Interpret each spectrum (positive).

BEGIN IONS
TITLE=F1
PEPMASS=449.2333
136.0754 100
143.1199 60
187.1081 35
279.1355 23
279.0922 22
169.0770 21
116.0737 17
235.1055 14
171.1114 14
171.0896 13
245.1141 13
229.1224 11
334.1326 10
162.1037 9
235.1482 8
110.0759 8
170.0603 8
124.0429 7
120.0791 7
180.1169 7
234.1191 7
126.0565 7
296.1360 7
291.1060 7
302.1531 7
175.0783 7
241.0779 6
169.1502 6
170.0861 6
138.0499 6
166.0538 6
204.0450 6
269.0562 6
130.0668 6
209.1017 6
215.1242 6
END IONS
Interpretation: Tentative composition C22H33N4O6+. This scan alone may not settle the call. Retention 154 s.
Peak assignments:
- 126.0565 C6H8NO2+
- 130.0668 C9H8N+
- 136.0754 C8H10NO+
- 162.1037 C9H12N3+
- 169.0770 C11H9N2+
- 170.0603 C11H8NO+
- 171.1114 C8H15N2O2+
- 187.1081 C8H15N2O3+
- 229.1224 C15H17O2+
- 235.1482 C18H19+
- 241.0779 C17H9N2+
- 245.1141 C10H17N2O5+

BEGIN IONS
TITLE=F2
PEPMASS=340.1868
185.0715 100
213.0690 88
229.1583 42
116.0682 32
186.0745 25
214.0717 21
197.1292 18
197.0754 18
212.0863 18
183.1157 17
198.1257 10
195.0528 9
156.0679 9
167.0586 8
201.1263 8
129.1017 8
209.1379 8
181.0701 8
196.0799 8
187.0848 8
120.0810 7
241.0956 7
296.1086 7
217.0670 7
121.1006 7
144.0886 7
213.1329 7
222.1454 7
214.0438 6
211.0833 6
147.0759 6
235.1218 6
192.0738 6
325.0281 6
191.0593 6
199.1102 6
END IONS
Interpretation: Tentative composition C16H26N3O5+. Another ion of the same compound would help confirm this. Retention 184 s.

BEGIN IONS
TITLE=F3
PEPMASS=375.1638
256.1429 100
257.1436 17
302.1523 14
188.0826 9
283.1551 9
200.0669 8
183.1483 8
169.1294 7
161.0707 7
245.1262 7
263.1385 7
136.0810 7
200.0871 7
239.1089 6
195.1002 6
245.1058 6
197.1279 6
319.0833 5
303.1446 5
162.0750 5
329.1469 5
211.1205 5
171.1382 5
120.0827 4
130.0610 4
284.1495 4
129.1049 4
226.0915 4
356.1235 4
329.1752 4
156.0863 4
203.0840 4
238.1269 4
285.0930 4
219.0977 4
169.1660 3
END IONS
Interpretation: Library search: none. Ranked ion formulas (unconfirmed): C18H23N4O5+, score 0.12. Retention 188 s.

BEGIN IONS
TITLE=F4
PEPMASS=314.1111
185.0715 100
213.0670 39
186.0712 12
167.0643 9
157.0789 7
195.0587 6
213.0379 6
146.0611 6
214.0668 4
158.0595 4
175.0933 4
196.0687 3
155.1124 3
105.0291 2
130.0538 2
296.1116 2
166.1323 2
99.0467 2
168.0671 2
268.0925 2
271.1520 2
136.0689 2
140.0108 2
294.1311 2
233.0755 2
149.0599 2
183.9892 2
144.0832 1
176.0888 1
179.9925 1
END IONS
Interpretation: [M+H]+ of C16H15N3O4; best candidate, uncertain: CC(O)C(NC(=O)c1cc2c(cn1)[nH]c1ccccc12)C(=O)O. This scan alone may not settle the call. Retention 212 s.
Chance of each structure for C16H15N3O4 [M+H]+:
- CC(O)C(NC(=O)c1cc2c(cn1)[nH]c1ccccc12)C(=O)O (0.66)
- other (0.34)
Peak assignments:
- 146.0611 C9H8NO+ (loss of C7H8N2O3)
- 185.0715 C11H9N2O+ (loss of C5H7NO3)
- 213.0670 C12H9N2O2+ (loss of C4H7NO2)

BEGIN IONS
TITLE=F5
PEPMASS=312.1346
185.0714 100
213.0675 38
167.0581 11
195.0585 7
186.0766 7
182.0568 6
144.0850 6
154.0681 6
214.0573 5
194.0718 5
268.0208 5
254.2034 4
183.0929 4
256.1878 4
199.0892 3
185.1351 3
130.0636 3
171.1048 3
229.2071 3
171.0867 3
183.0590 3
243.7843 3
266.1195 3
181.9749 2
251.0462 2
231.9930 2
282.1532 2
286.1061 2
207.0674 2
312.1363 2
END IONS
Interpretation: [M+H]+ of C17H17N3O3; best candidate, uncertain: CC(C)C(NC(=O)c1cc2c(cn1)[nH]c1ccccc12)C(=O)O. Retention 261 s.
Chance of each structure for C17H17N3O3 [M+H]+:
- CC(C)C(NC(=O)c1cc2c(cn1)[nH]c1ccccc12)C(=O)O (0.69)
- other (0.31)
Peak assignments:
- 182.0568 C7H8N3O3+ (loss of C10H10)
- 185.0714 C11H9N2O+ (loss of C6H9NO2)
- 194.0718 C12H8N3+ (loss of C5H10O3)
- 213.0675 C12H9N2O2+ (loss of C5H9NO)
- 312.1363 C17H18N3O3+ precursor

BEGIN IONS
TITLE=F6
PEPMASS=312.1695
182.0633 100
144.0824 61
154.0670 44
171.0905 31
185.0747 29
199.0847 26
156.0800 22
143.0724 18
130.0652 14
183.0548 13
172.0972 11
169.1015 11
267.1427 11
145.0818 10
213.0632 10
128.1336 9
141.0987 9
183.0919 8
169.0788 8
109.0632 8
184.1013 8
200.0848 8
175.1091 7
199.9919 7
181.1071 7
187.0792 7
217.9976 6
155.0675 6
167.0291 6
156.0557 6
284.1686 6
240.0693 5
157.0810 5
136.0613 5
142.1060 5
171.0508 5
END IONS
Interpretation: Tentative composition C18H22N3O2+. Retention 264 s.
Peak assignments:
- 130.0652 C9H8N+ (loss of C9H14N2O2)
- 144.0824 C10H10N+ (loss of C8H12N2O2)
- 154.0670 C11H8N+ (loss of C7H14N2O2)
- 156.0557 C9H6N3+ (loss of C9H16O2)
- 156.0800 C11H10N+ (loss of C7H12N2O2)
- 169.1015 C13H13+ (loss of C5H9N3O2)
- 171.0905 C11H11N2+ (loss of C7H11NO2)
- 183.0548 C11H7N2O+ (loss of C7H15NO)
- 183.0919 C12H11N2+ (loss of C6H11NO2)

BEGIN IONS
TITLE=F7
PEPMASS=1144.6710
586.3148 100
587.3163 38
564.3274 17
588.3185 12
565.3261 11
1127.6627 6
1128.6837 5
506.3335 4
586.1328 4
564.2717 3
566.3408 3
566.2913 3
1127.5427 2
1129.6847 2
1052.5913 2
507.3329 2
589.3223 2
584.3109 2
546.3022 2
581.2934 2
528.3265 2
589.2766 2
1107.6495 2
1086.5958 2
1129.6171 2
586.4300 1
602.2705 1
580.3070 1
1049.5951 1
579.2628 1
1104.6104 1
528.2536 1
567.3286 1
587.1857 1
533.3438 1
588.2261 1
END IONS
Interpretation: Tentative composition C60H99NNaO18+. Another ion of the same compound would help confirm this. Much of the strong signal is not assigned to this ion. Retention 331 s.

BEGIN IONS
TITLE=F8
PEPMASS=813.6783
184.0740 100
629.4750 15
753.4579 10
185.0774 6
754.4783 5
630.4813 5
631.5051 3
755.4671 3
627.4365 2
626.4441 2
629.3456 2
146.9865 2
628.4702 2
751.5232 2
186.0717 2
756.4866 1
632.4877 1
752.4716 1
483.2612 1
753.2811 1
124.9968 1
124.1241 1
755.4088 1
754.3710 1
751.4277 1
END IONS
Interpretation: Probably SM 42:2;O2, C47H93N2O6P, as [M+H]+. Retention 452 s.

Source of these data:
Source given for the study: animalia
Acquired on: maXis
Preparation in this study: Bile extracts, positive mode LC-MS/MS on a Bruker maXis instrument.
Method: positive mode LC-MS/MS, maXis
Material: bile
Data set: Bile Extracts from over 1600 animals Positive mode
Tags: Bile Acids, Animals, Bile Salts
